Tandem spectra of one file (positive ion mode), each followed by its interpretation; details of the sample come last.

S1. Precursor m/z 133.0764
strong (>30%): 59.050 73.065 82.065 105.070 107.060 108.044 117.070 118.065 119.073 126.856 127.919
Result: Tentative composition C8H9N2+. A better scan would help confirm this. RT = 57 s

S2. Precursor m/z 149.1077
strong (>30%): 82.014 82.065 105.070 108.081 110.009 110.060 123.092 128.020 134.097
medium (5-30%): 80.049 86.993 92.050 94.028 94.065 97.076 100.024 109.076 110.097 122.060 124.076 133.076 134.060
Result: Tentative composition C9H13N2+. A better scan would help confirm this. RT = 60 s

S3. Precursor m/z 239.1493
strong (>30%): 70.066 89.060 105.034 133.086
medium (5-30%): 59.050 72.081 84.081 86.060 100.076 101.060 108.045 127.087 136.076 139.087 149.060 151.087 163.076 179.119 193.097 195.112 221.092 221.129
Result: By mass alone: 151.087 C8H11N2O+, 139.087 C7H11N2O+, 136.076 C8H10NO+, 133.086 C6H13O3+, 127.087 C6H11N2O+, 108.045 C6H6NO+, 100.076 C5H10NO+, 89.060 C4H9O2+, 86.060 C4H8NO+, 84.081 C5H10N+, 72.081 C4H10N+, 70.066 C4H8N+, 59.050 C3H7O+. Possible markers: 133.086 (polyethylene glycol unit), 89.060 (polyethylene glycol unit), 70.066 (proline immonium). No confident formula. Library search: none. RT = 61 s

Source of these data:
Organism or sample type: Homo sapiens
Mass spectrometer: Q Exactive
Study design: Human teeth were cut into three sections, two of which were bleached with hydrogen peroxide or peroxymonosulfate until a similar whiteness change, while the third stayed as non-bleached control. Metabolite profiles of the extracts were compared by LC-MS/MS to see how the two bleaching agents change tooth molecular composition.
Sample: method: C18 LC-MS/MS positive mode DDA, Q Exactive; material: tooth crown (enamel and dentin); treatment: hydrogen peroxide bleaching
Study: phase 3 300 human teeth samples
Tags: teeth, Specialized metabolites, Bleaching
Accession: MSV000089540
